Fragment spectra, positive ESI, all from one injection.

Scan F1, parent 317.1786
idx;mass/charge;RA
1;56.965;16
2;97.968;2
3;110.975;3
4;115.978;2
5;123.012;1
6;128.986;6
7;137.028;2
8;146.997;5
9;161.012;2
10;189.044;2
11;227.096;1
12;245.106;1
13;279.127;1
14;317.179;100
Likely calcium adduct ion: CaC18H29O2+. Estimated probability 0.93. tR 577 s. Collision energy 40.

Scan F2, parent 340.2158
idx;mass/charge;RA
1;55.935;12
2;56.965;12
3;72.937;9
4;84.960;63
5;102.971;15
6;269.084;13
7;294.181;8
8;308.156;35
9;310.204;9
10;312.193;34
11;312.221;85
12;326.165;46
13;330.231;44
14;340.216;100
Neutral losses: CO to 312.221, CH2O to 310.204. tR 581 s. Collision energy 40.

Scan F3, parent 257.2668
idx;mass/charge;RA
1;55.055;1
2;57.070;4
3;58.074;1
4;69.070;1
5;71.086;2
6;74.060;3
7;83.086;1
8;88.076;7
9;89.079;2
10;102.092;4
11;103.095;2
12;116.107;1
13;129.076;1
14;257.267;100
Unknown. tR 580 s. Collision energy 40.

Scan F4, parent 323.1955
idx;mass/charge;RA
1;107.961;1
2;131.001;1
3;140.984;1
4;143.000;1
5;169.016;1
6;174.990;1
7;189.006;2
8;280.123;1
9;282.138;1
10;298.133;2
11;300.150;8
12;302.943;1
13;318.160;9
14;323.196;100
Unknown. tR 578 s. Collision energy 40.

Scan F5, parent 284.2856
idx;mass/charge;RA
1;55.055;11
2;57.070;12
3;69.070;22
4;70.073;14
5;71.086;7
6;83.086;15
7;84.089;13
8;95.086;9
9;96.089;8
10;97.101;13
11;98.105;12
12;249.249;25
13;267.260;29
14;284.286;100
Neutral losses: NH3 to 267.260, H2O + NH3 to 249.249. tR 583 s. Collision energy 40.

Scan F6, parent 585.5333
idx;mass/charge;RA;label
1;304.261;100;C18H35NNaO+
Composition C36H70N2NaO2+; not identified further. This ion alone may not settle the call. Estimated probability 0.98. tR 583 s. Collision energy 40.

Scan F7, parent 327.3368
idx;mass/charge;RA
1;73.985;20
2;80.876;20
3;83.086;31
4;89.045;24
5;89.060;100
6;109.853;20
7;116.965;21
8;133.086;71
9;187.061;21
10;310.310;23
Neutral losses: NH3 to 310.310. tR 583 s. Collision energy 40.

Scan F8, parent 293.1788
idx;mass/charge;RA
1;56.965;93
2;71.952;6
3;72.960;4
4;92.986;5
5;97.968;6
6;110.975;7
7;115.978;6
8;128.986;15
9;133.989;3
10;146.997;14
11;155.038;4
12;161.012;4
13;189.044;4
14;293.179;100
Likely calcium adduct ion: CaC16H29O2+. Estimated probability 0.84. tR 582 s. Collision energy 40.

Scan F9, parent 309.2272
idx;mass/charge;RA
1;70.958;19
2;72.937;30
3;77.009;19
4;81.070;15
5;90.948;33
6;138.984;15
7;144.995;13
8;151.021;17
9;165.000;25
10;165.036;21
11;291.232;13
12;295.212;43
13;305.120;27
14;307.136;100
Ion formula probably C15H33O6+. This spectrum alone may not be enough to confirm it. Some main peaks are unassigned, so the spectrum may be mixed. The spectrum may be mixed. tR 582 s. Collision energy 40.

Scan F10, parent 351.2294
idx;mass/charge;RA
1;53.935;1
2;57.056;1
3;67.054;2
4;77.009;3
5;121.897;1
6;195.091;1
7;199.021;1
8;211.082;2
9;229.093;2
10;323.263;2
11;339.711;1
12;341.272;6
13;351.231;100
Composition C22H32NaO2+; not identified further. This ion alone may not settle the call. tR 584 s. Collision energy 40.

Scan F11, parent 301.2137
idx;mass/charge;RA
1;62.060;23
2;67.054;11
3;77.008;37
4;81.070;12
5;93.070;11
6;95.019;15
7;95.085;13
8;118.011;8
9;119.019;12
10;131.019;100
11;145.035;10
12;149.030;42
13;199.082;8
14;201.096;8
Composition C18H30NaO2+; not identified further. This ion alone may not settle the call. tR 577 s. Collision energy 40.

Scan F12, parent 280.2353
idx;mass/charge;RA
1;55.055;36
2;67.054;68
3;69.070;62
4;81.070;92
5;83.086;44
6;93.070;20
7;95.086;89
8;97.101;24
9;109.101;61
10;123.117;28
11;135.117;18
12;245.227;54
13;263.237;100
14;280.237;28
Composition C18H31O2+; not identified further. Class: Fatty Acyls. What was isolated is the M+1 isotope of that ion. Estimated probability 0.98. The spectrum may be mixed. tR 578 s. Collision energy 40.

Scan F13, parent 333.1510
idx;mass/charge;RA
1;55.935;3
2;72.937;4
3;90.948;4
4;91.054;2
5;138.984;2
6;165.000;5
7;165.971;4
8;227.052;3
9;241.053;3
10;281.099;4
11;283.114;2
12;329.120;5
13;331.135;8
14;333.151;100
No confident match or formula. tR 577 s. Collision energy 40.

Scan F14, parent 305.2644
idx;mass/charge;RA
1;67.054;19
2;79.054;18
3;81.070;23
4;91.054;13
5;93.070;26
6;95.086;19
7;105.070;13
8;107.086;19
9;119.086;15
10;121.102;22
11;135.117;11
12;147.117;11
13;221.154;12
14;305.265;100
Unknown. tR 585 s. Collision energy 40.

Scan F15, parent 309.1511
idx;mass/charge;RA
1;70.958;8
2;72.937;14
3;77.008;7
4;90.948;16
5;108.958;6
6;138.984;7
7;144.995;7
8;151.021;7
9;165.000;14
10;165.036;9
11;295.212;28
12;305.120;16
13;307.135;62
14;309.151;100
Not annotated. tR 582 s. Collision energy 40.

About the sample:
Species: Mus musculus
Mass spectrometer: Thermo Q Exactive HF hybrid Orbitrap
Study design: Metabolomics of mouse brown adipose tissue after two days of cold exposure compared with room-temperature controls. The design asks how acute cold changes the brown fat metabolome in wild-type mice.
Treatment: cold exposure 4 C
Material: brown adipose tissue
Time: 2 days
Genotype: wild type
Method: positive mode, BEH C18
Data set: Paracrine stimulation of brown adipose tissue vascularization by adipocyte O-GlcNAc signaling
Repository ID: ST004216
